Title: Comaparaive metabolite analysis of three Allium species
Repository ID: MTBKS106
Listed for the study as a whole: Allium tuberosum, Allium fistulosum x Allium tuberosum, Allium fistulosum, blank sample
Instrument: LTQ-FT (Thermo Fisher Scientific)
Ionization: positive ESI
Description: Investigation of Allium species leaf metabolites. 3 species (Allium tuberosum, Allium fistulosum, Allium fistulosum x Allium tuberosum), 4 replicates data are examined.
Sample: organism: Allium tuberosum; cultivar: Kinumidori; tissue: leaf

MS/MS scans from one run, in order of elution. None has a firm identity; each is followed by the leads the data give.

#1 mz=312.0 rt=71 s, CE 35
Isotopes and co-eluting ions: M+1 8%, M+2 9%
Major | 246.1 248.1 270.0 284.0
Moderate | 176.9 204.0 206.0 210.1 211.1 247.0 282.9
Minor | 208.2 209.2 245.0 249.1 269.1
Reads as inorganic or metal-containing ion. This scan alone may not settle the call. Estimated probability 0.78.

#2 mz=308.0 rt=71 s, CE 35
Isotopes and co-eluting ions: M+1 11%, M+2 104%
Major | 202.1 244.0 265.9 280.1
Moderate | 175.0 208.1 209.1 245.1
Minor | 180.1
Reads as inorganic or metal-containing ion. This scan alone may not settle the call. Estimated probability 0.78.

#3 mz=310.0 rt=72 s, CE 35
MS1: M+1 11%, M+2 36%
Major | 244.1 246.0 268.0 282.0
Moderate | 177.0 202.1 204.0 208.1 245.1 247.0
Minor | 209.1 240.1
Reads as inorganic or metal-containing ion. This scan alone may not settle the call. Estimated probability 0.78.

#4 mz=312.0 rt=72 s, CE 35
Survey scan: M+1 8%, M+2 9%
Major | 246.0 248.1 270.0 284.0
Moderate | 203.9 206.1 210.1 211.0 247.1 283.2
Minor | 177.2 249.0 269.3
Reads as inorganic or metal-containing ion. This scan alone may not settle the call. Estimated probability 0.78.

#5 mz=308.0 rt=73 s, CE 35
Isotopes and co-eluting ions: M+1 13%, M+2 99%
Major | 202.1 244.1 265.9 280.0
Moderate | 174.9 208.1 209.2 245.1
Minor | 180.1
Reads as inorganic or metal-containing ion. This scan alone may not settle the call. Estimated probability 0.78.

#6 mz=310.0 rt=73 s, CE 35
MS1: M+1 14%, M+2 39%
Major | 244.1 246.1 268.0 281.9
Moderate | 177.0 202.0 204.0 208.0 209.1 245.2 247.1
Reads as inorganic or metal-containing ion. This scan alone may not settle the call. Estimated probability 0.78.

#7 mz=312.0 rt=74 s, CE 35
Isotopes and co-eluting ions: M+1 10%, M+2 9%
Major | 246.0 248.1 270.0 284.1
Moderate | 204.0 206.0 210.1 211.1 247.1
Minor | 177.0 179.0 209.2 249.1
Reads as inorganic or metal-containing ion. This scan alone may not settle the call. Estimated probability 0.78.

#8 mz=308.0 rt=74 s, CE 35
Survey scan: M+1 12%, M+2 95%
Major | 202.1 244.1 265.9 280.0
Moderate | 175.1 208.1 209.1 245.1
Reads as inorganic or metal-containing ion. This scan alone may not settle the call. Estimated probability 0.78.

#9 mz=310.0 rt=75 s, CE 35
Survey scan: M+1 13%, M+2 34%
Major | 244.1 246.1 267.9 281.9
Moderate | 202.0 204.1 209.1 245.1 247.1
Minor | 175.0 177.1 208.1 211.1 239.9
Reads as inorganic or metal-containing ion. This scan alone may not settle the call. Estimated probability 0.78.

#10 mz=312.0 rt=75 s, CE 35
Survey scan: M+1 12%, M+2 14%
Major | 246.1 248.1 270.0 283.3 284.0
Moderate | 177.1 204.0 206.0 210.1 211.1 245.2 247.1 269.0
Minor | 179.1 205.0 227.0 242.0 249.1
Reads as inorganic or metal-containing ion. This scan alone may not settle the call. Estimated probability 0.78.

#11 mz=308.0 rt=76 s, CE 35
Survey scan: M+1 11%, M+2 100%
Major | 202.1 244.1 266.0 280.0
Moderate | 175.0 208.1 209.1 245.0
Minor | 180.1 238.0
Reads as inorganic or metal-containing ion. This scan alone may not settle the call. Estimated probability 0.78.

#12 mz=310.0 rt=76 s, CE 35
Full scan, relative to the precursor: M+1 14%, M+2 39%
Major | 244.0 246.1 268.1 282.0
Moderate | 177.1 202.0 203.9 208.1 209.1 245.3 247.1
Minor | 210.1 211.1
Reads as inorganic or metal-containing ion. This scan alone may not settle the call. Estimated probability 0.78.

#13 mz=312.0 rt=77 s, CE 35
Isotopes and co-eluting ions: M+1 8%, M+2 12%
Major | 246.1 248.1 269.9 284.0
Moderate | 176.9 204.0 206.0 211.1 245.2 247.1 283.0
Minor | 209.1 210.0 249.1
Reads as inorganic or metal-containing ion. This scan alone may not settle the call. Estimated probability 0.78.

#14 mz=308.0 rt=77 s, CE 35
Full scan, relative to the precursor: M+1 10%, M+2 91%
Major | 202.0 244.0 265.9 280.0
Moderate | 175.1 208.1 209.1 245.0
Reads as inorganic or metal-containing ion. This scan alone may not settle the call. Estimated probability 0.78.

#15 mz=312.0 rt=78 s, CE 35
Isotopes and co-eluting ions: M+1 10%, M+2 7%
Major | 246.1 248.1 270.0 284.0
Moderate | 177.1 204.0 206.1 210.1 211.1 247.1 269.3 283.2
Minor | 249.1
Reads as inorganic or metal-containing ion. This scan alone may not settle the call. Estimated probability 0.78.

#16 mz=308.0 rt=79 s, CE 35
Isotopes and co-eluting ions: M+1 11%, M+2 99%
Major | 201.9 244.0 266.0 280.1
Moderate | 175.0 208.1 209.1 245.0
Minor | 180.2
Reads as inorganic or metal-containing ion. This scan alone may not settle the call. Estimated probability 0.78.
